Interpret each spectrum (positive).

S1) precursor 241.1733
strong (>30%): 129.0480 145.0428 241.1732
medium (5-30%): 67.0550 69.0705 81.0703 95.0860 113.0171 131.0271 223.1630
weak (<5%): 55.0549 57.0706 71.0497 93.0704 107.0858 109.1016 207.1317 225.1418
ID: Neutral losses: H2O to 223.1630. Fragments with one fitting formula: 109.1016 C8H13+, 107.0858 C8H11+, 95.0860 C7H11+, 93.0704 C7H9+, 81.0703 C6H9+, 69.0705 C5H9+, 67.0550 C5H7+, 57.0706 C4H9+, 55.0549 C4H7+. tR 154 s.

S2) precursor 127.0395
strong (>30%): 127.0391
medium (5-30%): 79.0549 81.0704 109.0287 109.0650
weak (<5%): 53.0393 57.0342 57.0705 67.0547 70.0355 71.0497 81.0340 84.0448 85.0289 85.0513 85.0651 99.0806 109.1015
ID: The ion is C6H7O3+. tR 147 s.

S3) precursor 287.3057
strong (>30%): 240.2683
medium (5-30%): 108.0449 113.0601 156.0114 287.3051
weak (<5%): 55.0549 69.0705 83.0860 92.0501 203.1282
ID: Tentative formulas, best first: C17H39N2O+ (79% of fragment height). Top candidate: [M+H]+ of C17H38N2O. Under C17H39N2O+: fragments: 240.2683 C16H34N+, 55.0549 C4H7+. tR 153 s.

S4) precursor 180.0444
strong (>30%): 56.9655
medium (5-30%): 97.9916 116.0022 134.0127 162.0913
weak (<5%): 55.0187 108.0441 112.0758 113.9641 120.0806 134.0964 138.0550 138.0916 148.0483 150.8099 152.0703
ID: Reads as calcium adduct ion (CaC6H10N3O+). Estimated probability 0.77. tR 134 s.

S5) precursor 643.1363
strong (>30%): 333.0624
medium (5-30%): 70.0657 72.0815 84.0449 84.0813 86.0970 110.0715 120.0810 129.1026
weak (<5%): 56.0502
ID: Fragments with one fitting formula: 120.0810 C8H10N+, 110.0715 C5H8N3+, 86.0970 C5H12N+, 84.0813 C5H10N+, 84.0449 C4H6NO+, 72.0815 C4H10N+, 70.0657 C4H8N+. Possible markers: 70.0657 (proline immonium). tR 150 s.

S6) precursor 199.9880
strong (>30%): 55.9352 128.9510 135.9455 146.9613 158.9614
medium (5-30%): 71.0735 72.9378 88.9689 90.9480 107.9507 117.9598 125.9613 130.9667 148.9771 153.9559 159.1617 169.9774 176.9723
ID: Likely inorganic or metal-containing ion. Estimated probability 0.80. tR 156 s.

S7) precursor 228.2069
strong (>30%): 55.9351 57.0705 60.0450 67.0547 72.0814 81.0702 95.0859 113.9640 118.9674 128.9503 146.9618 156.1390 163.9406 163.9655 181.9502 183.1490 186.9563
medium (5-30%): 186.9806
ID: Tentative composition C12H26N3O+. This spectrum alone may not be enough to confirm it. tR 151 s.

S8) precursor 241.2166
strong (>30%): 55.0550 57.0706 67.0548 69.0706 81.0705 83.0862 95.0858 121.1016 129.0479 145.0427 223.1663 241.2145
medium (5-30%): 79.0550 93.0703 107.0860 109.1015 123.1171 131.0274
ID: Tentative composition C15H29O2+. Estimated probability 0.70. tR 148 s.
Annotated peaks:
  55.0550 = C4H7+
  57.0706 = C4H9+
  67.0548 = C5H7+
  69.0706 = C5H9+
  79.0550 = C6H7+
  81.0705 = C6H9+
  83.0862 = C6H11+
  93.0703 = C7H9+
  95.0858 = C7H11+
  107.0860 = C8H11+
  109.1015 = C8H13+
  121.1016 = C9H13+
  123.1171 = C9H15+
  241.2145 = precursor

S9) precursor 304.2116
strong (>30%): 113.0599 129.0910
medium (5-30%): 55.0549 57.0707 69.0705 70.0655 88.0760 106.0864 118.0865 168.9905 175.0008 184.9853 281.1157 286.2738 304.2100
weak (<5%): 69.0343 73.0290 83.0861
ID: Tentative composition C15H30NO5+. Estimated probability 0.54. tR 152 s.
Annotated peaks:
  55.0549 = C4H7+
  57.0707 = C4H9+
  69.0343 = C4H5O+
  69.0705 = C5H9+
  70.0655 = C4H8N+
  73.0290 = C3H5O2+
  83.0861 = C6H11+
  88.0760 = C4H10NO+
  106.0864 = C4H12NO2+
  113.0599 = C6H9O2+
  118.0865 = C5H12NO2+
  129.0910 = C7H13O2+
  304.2100 = precursor

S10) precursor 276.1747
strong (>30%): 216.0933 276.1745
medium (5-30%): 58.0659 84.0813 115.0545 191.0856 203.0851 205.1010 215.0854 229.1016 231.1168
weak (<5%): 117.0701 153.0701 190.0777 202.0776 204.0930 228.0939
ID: Likely cyclobenzaprine, CN(C)CCC=C1c2ccccc2C=Cc2ccccc21 (C20H21N, [M+H]+). Class: Dibenzocycloheptenes. Estimated probability 0.76. tR 153 s.
Annotated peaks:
  58.0659 = C3H8N+ dimethyliminium
  84.0813 = C5H10N+
  115.0545 = C9H7+
  117.0701 = C9H9+
  153.0701 = C12H9+
  191.0856 = C15H11+ (C5H11N lost)
  205.1010 = C16H13+ from *C=C1c2ccccc2C=Cc2ccccc21
  216.0933 = C17H12+•
  231.1168 = C18H15+ (C2H7N lost)
  276.1745 = precursor
Ranked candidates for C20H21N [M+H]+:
  cyclobenzaprine, CN(C)CCC=C1c2ccccc2C=Cc2ccccc21: 0.76
  other: 0.24

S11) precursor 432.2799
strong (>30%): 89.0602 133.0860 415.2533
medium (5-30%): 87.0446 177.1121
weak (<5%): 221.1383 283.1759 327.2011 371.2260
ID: Likely Nonaethylene glycol, OCCOCCOCCOCCOCCOCCOCCOCCOCCO (C18H38O10, [M+NH4]+). Class: Organooxygen compounds. Estimated probability 0.88. tR 134 s.
Annotated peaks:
  87.0446 = C4H7O2+
  89.0602 = C4H9O2+ from *CCOCCO
  133.0860 = C6H13O3+ from *CCOCCOCCO
  177.1121 = C8H17O4+ from *CCOCCOCCOCCO
  221.1383 = C10H21O5+ from *CCOCCOCCOCCOCCO
  415.2533 = C18H39O10+ (NH3 lost)
Ranked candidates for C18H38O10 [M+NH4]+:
  Nonaethylene glycol, OCCOCCOCCOCCOCCOCCOCCOCCOCCO: 0.88
  other: 0.12

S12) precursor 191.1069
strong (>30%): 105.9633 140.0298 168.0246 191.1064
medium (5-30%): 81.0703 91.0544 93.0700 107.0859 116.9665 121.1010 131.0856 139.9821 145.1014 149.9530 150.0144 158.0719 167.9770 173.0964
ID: The ion is C12H15O2+. Possibly formed in the source. Much of the strong signal is not assigned to this ion. tR 139 s.

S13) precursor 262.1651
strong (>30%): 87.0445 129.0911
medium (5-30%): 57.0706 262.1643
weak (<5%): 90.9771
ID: Tentative formulas, best first: C12H24NO5+ (76% of fragment height). Under C12H24NO5+: peaks explained: 129.0911 C7H13O2+, 87.0445 C4H7O2+, 57.0706 C4H9+. tR 140 s.

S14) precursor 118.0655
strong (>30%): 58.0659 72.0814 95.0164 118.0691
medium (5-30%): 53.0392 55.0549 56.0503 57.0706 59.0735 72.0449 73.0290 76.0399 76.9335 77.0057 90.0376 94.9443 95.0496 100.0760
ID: Fragments with one fitting formula: 56.0503 C3H6N+. tR 142 s.

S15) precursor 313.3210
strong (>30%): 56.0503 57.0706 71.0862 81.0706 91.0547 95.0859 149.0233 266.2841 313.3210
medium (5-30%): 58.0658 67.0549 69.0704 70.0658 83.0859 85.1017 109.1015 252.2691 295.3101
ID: Tentative composition C19H41N2O+. This spectrum alone may not be enough to confirm it. Estimated probability 0.68. tR 158 s.
Annotated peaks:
  56.0503 = C3H6N+
  57.0706 = C4H9+
  58.0658 = C3H8N+
  67.0549 = C5H7+
  69.0704 = C5H9+
  70.0658 = C4H8N+
  71.0862 = C5H11+
  81.0706 = C6H9+
  83.0859 = C6H11+
  85.1017 = C6H13+
  91.0547 = C7H7+
  95.0859 = C7H11+
  109.1015 = C8H13+
  252.2691 = C17H34N+ (C2H7NO lost)
  266.2841 = C18H36N+ (CH5NO lost)
  313.3210 = precursor
Ranked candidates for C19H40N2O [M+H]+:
  N-[3-(dimethylamino)propyl]tetradecanamide, CCCCCCCCCCCCCC(=O)NCCCN(C)C: 0.39
  other: 0.61

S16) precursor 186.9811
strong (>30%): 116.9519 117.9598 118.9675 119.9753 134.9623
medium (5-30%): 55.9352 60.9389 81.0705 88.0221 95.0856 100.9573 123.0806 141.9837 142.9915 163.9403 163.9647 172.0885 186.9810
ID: Likely inorganic or metal-containing ion. Estimated probability 0.80. tR 158 s.

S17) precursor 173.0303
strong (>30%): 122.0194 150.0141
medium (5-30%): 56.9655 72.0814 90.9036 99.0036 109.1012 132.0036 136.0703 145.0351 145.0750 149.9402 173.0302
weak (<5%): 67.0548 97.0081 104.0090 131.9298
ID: Unknown. tR 153 s.

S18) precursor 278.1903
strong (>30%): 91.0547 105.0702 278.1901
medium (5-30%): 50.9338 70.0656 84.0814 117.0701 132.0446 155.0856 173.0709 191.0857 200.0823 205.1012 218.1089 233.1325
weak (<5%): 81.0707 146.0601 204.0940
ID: Tentative composition C20H24N+. Class: Dibenzocycloheptenes. This scan alone may not settle the call. Estimated probability 0.87. tR 156 s.
Annotated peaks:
  70.0656 = C4H8N+
  81.0707 = C6H9+
  84.0814 = C5H10N+
  91.0547 = C7H7+
  105.0702 = C8H9+
  117.0701 = C9H9+
  155.0856 = C12H11+
  191.0857 = C15H11+ (C5H13N lost)
  204.0940 = C16H12+•
  205.1012 = C16H13+ (C4H11N lost)
  218.1089 = C17H14+•
  233.1325 = C18H17+ (C2H7N lost)
  278.1901 = precursor

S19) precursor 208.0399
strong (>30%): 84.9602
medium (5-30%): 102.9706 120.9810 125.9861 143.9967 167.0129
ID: Reads as calcium adduct ion (CaC7H10N3O2+). Estimated probability 0.80. tR 149 s.

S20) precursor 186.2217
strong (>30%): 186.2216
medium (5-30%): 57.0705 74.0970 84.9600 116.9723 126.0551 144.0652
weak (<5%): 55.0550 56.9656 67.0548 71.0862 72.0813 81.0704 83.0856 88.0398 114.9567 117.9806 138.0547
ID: The ion is C12H28N+. tR 152 s.

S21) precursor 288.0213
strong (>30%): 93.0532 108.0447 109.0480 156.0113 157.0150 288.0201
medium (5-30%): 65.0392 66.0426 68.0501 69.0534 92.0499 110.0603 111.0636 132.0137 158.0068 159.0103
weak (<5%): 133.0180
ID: Tentative composition C10H11ClN3O3S+. This scan alone may not settle the call. Estimated probability 0.84. tR 142 s.
Annotated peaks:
  65.0392 = C5H5+
  68.0501 = C4H6N+
  92.0499 = C6H6N+
  108.0447 = C6H6NO+
  110.0603 = C6H8NO+
  156.0113 = C6H6NO2S+
  159.0103 = C4H5N3O2S+•
  288.0201 = precursor

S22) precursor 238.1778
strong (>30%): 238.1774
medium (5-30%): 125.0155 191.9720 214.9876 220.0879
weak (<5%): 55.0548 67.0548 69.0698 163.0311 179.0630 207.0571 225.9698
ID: The ion is C12H25NNaO2+. This ion alone may not settle the call. tR 153 s.

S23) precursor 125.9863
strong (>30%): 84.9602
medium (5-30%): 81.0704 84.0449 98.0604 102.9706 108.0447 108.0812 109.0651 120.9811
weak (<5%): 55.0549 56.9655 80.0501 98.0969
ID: Reads as calcium adduct ion (CaC3H4NO2+). Estimated probability 0.65. tR 134 s.

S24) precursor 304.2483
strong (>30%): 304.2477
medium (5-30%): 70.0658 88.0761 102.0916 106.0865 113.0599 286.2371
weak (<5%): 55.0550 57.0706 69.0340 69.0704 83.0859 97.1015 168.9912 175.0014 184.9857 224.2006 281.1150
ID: The ion is C16H34NO4+. Estimated probability 0.98. tR 143 s.
Annotated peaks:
  55.0550 = C4H7+
  57.0706 = C4H9+
  69.0340 = C4H5O+
  69.0704 = C5H9+
  83.0859 = C6H11+
  97.1015 = C7H13+
  113.0599 = C6H9O2+
  224.2006 = C14H26NO+ (C2H8O3 lost)
  304.2477 = precursor

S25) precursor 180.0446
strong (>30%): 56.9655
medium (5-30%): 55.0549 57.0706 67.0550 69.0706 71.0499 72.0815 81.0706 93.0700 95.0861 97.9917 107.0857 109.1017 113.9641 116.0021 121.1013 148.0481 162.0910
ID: Reads as calcium adduct ion (CaC6H10N3O+). This scan alone may not settle the call. Estimated probability 0.92. tR 157 s.

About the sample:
MS platform: Q Exactive Plus
Study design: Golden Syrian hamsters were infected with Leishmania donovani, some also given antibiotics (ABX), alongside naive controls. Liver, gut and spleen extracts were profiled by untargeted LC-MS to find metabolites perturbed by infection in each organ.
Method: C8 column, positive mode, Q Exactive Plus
Run type: blank
Title: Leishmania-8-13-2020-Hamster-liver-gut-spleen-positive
